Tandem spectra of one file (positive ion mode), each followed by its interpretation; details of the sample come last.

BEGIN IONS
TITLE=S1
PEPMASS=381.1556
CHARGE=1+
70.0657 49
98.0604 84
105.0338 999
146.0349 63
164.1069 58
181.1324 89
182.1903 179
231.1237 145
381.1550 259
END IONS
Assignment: Tentative composition C20H21N4O4+. RT 252 s.
Ranked candidates for C20H20N4O4 [M+H]+: 0.12 CCC(C)C(C(=O)O)N(C(=O)c1ccccc1)C(=O)c1cccc(N=[N+]=[N-])c1 (in silico); 0.88 other
Assigned peaks: 381.1550 = C20H21N4O4+ (precursor); 231.1237 = C12H15N4O+ loss of C8H6O3; 164.1069 = C10H14NO+; 146.0349 = C7H4N3O+; 105.0338 = C7H5O+; 98.0604 = C5H8NO+; 70.0657 = C4H8N+

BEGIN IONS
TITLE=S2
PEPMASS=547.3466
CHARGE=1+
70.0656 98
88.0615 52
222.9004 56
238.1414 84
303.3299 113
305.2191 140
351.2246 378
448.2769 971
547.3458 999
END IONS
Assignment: The ion is C27H48N4NaO6+. This ion alone may not settle the call. RT 254 s.

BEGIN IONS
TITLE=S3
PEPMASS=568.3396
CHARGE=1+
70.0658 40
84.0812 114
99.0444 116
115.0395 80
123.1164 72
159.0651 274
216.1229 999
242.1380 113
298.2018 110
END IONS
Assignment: By mass alone: 159.0651 C7H11O4+, 115.0395 C5H7O3+, 99.0444 C5H7O2+, 84.0812 C5H10N+. Formula: undetermined. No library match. RT 256 s.

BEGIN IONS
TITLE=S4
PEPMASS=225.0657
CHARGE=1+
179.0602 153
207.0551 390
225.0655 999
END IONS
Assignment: [M+H]+ of C13H8N2O2, probably phenazine-1-carboxylic acid, O=C(O)c1cccc2nc3ccccc3nc12. Class: Diazanaphthalenes. RT 258 s.
Ranked candidates for C13H8N2O2 [M+H]+: 0.90 phenazine-1-carboxylic acid, O=C(O)c1cccc2nc3ccccc3nc12; 0.10 other
Assigned peaks: 225.0655 = C13H9N2O2+ (precursor); 207.0551 = C13H7N2O+ loss of H2O; 179.0602 = C12H7N2+ loss of CH2O2

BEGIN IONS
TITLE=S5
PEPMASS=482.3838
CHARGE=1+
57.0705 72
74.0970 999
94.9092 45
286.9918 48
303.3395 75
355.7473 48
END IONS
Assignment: By mass alone: 74.0970 C4H12N+. Candidate ion formulas, none certain: C28H52NO5+ (score 0.45, explains 46%). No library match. RT 259 s.

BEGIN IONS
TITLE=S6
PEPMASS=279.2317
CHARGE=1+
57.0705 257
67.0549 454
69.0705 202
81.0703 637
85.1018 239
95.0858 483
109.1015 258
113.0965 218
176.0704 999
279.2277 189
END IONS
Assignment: The ion is C18H31O2+. Class: Fatty Acyls. RT 263 s.
Assigned peaks: 113.0965 = C7H13O+ loss of C11H18O; 109.1015 = C8H13+ loss of C10H18O2; 95.0858 = C7H11+ loss of C11H20O2; 85.1018 = C6H13+ loss of C12H18O2; 81.0703 = C6H9+ loss of C12H22O2; 69.0705 = C5H9+; 67.0549 = C5H7+; 57.0705 = C4H9+

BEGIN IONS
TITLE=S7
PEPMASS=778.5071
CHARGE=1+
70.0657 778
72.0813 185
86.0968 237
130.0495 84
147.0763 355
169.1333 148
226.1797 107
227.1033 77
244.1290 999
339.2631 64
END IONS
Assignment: By mass alone: 169.1333 C9H17N2O+, 147.0763 C5H11N2O3+, 130.0495 C5H8NO3+, 86.0968 C5H12N+, 72.0813 C4H10N+, 70.0657 C4H8N+. Possible markers: 86.0968 (leucine or isoleucine immonium), 70.0657 (proline immonium). Formula: undetermined. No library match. RT 264 s.

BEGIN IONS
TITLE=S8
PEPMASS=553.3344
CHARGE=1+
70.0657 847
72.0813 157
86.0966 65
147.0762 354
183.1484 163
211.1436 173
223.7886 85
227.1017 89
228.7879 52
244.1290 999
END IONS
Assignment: Tentatively CC(C)CC(N)C(=O)N1CCCC1C(=O)NC(C(=O)N1CCCC1C(=O)NC(CCC(N)=O)C(=O)O)C(C)C or a related isomer (C26H44N6O7, [M+H]+). RT 264 s.
Ranked candidates for C26H44N6O7 [M+H]+: 0.54 CC(C)CC(N)C(=O)N1CCCC1C(=O)NC(C(=O)N1CCCC1C(=O)NC(CCC(N)=O)C(=O)O)C(C)C; 0.46 other
Assigned peaks: 244.1290 = C10H18N3O4+; 211.1436 = C11H19N2O2+; 147.0762 = C5H11N2O3+; 86.0966 = C5H12N+; 72.0813 = C4H10N+; 70.0657 = C4H8N+

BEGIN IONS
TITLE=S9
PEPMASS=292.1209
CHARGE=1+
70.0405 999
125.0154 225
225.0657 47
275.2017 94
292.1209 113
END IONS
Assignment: [M+H]+ of C15H18ClN3O, probably Uniconazole, CC(C)(C)C(O)C(=Cc1ccc(Cl)cc1)n1cncn1. RT 266 s.
Ranked candidates for C15H18ClN3O [M+H]+: 0.71 Uniconazole, CC(C)(C)C(O)C(=Cc1ccc(Cl)cc1)n1cncn1; 0.29 other
Assigned peaks: 292.1209 = C15H19ClN3O+ (precursor); 125.0154 = C7H6Cl+ chlorobenzyl

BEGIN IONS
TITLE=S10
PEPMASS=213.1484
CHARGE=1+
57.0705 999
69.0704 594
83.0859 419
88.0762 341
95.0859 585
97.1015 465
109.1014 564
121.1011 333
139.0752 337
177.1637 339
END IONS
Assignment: By mass alone: 121.1011 C9H13+, 109.1014 C8H13+, 97.1015 C7H13+, 95.0859 C7H11+, 83.0859 C6H11+, 69.0704 C5H9+. Formula: undetermined. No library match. RT 268 s.

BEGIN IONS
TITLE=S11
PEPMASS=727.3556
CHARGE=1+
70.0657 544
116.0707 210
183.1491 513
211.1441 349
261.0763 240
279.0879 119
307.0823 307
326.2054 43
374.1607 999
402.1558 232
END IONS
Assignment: By mass alone: 116.0707 C5H10NO2+, 70.0657 C4H8N+. Possible markers: 70.0657 (proline immonium). Formula: undetermined. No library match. RT 275 s.

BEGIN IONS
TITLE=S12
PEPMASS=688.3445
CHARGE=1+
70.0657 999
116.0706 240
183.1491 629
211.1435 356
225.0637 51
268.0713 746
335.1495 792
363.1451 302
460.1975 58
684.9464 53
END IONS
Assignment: Tentative composition C36H46N7O7+. RT 276 s.
Assigned peaks: 460.1975 = C25H26N5O4+; 335.1495 = C18H23O6+; 268.0713 = C14H10N3O3+; 211.1435 = C11H19N2O2+; 183.1491 = C10H19N2O+; 116.0706 = C5H10NO2+; 70.0657 = C4H8N+

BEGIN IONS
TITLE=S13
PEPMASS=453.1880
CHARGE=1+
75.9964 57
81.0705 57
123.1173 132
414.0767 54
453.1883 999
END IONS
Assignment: Tentative composition C24H30NaO7+. This ion alone may not settle the call. RT 278 s.
Assigned peaks: 453.1883 = C24H30NaO7+ (precursor); 123.1173 = C9H15+; 81.0705 = C6H9+

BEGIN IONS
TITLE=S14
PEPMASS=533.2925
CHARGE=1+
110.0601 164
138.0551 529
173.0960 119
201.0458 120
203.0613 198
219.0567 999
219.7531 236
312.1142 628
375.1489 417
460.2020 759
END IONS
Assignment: By mass alone: 138.0551 C7H8NO2+, 110.0601 C6H8NO+. Formula: undetermined. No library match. RT 281 s.

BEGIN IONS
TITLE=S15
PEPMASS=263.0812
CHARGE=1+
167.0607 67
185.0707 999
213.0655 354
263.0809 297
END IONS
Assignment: The ion is C16H11N2O2+. RT 295 s.

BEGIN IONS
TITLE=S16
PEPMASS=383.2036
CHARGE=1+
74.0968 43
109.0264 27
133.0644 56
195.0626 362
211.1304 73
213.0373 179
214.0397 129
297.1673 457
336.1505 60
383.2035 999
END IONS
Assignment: Candidate ion formulas, none certain: C18H32NaO7+ (score 0.58, explains 60%). Top candidate: [M+Na]+ of C18H32O7. If C18H32NaO7+: assigned ions: 297.1673 C14H26NaO5+, 213.0373 C7H10NaO6+, 211.1304 C10H20NaO3+, 195.0626 C8H12NaO4+, 133.0644 C9H9O+, 109.0264 C4H6NaO2+. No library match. RT 299 s.

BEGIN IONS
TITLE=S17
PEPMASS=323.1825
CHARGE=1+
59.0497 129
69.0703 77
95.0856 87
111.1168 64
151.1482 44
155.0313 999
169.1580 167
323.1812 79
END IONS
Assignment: Tentative composition C16H28NaO5+. RT 302 s.
Assigned peaks: 323.1812 = C16H28NaO5+ (precursor); 169.1580 = C11H21O+ loss of C5H7NaO4; 155.0313 = C5H8NaO4+ loss of C11H20O; 151.1482 = C11H19+ loss of C5H9NaO5; 111.1168 = C8H15+; 95.0856 = C7H11+; 69.0703 = C5H9+; 59.0497 = C3H7O+

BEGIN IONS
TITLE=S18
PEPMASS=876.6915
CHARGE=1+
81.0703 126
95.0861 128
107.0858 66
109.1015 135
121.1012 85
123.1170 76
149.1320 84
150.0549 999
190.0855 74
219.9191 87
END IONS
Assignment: Tentative composition C52H94NO9+. RT 308 s.
Assigned peaks: 150.0549 = C8H8NO2+; 149.1320 = C11H17+; 123.1170 = C9H15+; 121.1012 = C9H13+; 109.1015 = C8H13+; 107.0858 = C8H11+; 95.0861 = C7H11+; 81.0703 = C6H9+

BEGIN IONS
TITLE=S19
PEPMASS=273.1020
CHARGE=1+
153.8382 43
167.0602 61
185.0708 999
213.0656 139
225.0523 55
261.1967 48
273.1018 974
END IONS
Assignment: [M+H]+ of C18H12N2O, probably phenyl(9H-pyrido[3,4-b]indol-1-yl)methanone, O=C(c1ccccc1)c1nccc2c1[nH]c1ccccc12. RT 310 s.
Ranked candidates for C18H12N2O [M+H]+: 0.70 phenyl(9H-pyrido[3,4-b]indol-1-yl)methanone, O=C(c1ccccc1)c1nccc2c1[nH]c1ccccc12; 0.30 other
Assigned peaks: 273.1018 = C18H13N2O+ (precursor); 185.0708 = C11H9N2O+ loss of C7H4; 167.0602 = C11H7N2+ (*c1nccc2c1[nH]c1ccccc12)

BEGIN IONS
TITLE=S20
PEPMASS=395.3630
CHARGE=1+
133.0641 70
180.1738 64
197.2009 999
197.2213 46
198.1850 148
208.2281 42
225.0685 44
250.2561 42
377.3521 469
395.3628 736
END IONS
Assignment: Candidate ion formulas, none certain: C24H47N2O2+ (score 0.96, explains 47%). If C24H47N2O2+: fragment formulas: 377.3521 C24H45N2O+, 198.1850 C12H24NO+, 197.2009 C12H25N2+, 133.0641 C9H9O+. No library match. RT 313 s.

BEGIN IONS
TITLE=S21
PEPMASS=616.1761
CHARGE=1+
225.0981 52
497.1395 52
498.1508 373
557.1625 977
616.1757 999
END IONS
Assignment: Candidate ion formulas, none certain: C24H36NNaO14P+ (score 0.22, explains 78%). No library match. RT 321 s.

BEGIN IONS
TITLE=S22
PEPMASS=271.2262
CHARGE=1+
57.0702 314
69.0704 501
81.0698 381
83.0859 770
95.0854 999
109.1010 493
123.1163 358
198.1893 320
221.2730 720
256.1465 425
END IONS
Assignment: Tentative composition C16H31O3+. RT 326 s.
Assigned peaks: 123.1163 = C9H15+ loss of C7H16O3; 109.1010 = C8H13+ loss of C8H18O3; 95.0854 = C7H11+ loss of C9H20O3; 83.0859 = C6H11+ loss of C10H20O3; 81.0698 = C6H9+ loss of C10H22O3; 69.0704 = C5H9+; 57.0702 = C4H9+

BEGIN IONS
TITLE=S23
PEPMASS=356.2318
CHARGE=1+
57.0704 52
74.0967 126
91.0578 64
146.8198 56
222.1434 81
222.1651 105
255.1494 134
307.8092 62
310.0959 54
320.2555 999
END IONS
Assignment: Precursor loses HCl to 320.2555. By mass alone: 74.0967 C4H12N+, 57.0704 C4H9+. Formula: undetermined. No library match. RT 333 s.

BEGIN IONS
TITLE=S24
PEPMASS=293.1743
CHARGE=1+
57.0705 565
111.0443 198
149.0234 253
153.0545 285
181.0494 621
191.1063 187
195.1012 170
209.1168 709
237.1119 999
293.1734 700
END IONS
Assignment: Ion C17H25O4+, likely [M+H]+ of C17H24O4; structure open. RT 333 s.
Assigned peaks: 293.1734 = C17H25O4+ (precursor); 237.1119 = C13H17O4+ loss of C4H8; 209.1168 = C12H17O3+ loss of C5H8O; 195.1012 = C11H15O3+ loss of C6H10O; 191.1063 = C12H15O2+ loss of C5H10O2; 181.0494 = C9H9O4+ loss of C8H16; 153.0545 = C8H9O3+ loss of C9H16O; 149.0234 = C8H5O3+ loss of C9H20O; 111.0443 = C6H7O2+ loss of C11H18O2; 57.0705 = C4H9+

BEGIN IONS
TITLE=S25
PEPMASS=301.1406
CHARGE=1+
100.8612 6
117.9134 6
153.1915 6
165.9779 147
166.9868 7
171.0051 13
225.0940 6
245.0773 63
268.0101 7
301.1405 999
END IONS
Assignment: Tentative composition C16H22NaO4+. RT 337 s.

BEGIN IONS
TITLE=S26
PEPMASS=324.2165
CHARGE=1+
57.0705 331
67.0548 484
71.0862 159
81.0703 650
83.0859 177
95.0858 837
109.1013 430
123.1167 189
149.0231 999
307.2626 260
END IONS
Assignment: Ion C18H30NO4+, likely [M+NH4]+ of C18H26O4; structure open. Class: Benzene and substituted derivatives. RT 338 s.
Assigned peaks: 149.0231 = C8H5O3+ loss of C10H25NO; 123.1167 = C9H15+; 109.1013 = C8H13+; 95.0858 = C7H11+; 83.0859 = C6H11+; 81.0703 = C6H9+; 71.0862 = C5H11+; 67.0548 = C5H7+; 57.0705 = C4H9+

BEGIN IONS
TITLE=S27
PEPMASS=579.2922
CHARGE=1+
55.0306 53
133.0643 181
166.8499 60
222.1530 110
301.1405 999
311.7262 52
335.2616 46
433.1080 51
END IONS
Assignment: Tentative composition C32H44NaO8+. RT 338 s.
Assigned peaks: 301.1405 = C16H22NaO4+; 133.0643 = C9H9O+

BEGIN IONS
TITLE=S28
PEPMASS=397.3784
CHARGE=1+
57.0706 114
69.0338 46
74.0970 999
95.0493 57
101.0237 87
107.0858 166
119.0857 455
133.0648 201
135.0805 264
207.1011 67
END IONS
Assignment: Candidate ion formulas, none certain: C24H49N2O2+ (score 0.64, explains 72%). Top candidate: [M+H]+ of C24H48N2O2. If C24H49N2O2+: fragments: 135.0805 C9H11O+, 133.0648 C9H9O+, 119.0857 C9H11+, 107.0858 C8H11+, 95.0493 C6H7O+, 74.0970 C4H12N+, 69.0338 C4H5O+, 57.0706 C4H9+. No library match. RT 340 s.

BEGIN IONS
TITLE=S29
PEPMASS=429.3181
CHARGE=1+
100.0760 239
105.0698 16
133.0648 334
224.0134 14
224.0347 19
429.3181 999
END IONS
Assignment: By mass alone: 100.0760 C5H10NO+. Formula: undetermined. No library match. RT 344 s.

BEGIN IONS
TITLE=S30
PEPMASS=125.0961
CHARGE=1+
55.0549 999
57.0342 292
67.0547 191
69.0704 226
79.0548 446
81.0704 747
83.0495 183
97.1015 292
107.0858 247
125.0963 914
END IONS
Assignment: Ion C8H13O+, likely [M+H]+ of C8H12O; structure open. RT 344 s.
Assigned peaks: 125.0963 = C8H13O+ (precursor); 107.0858 = C8H11+ loss of H2O; 97.1015 = C7H13+ loss of CO; 83.0495 = C5H7O+ loss of C3H6; 81.0704 = C6H9+ loss of C2H4O; 79.0548 = C6H7+ loss of C2H6O; 69.0704 = C5H9+ loss of C3H4O; 67.0547 = C5H7+ loss of C3H6O; 57.0342 = C3H5O+ loss of C5H8; 55.0549 = C4H7+ loss of C4H6O

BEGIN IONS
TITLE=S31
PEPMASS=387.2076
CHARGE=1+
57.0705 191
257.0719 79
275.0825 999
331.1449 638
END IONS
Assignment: Precursor loses C4H8 to 331.1449. Candidate ion formulas, none certain: C22H28FN2O3+ (score 0.62, explains 79%). Top candidate: [M+H]+ of C22H27FN2O3. If C22H28FN2O3+: peaks explained: 331.1449 C18H20FN2O3+, 275.0825 C14H12FN2O3+, 257.0719 C14H10FN2O2+, 57.0705 C4H9+. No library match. RT 350 s.

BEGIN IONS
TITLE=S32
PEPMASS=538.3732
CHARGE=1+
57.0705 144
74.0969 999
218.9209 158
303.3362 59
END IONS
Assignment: By mass alone: 74.0969 C4H12N+. Candidate ion formulas, none certain: C30H52NO7+ (score 0.27, explains 39%). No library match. RT 352 s.

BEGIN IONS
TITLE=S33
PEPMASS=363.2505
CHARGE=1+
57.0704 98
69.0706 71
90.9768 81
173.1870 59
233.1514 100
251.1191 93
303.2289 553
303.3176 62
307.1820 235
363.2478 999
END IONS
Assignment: Precursor loses C2H4O2 to 303.2289. By mass alone: 57.0704 C4H9+. Formula: undetermined. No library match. RT 353 s.

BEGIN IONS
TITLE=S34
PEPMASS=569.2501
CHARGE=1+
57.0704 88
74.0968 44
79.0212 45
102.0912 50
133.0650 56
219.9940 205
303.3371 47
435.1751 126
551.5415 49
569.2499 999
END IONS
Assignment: By mass alone: 102.0912 C5H12NO+, 74.0968 C4H12N+, 57.0704 C4H9+. Formula: undetermined. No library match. RT 353 s.

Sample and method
The study covers: Pseudomonas fluorescens CHA0, Pseudomonas donghuensis, Pseudomonas chlororaphis
Mass spectrometer: Q Exactive HF
Preparation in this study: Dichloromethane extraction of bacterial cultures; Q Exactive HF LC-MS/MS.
Extract: dichloromethane
Title: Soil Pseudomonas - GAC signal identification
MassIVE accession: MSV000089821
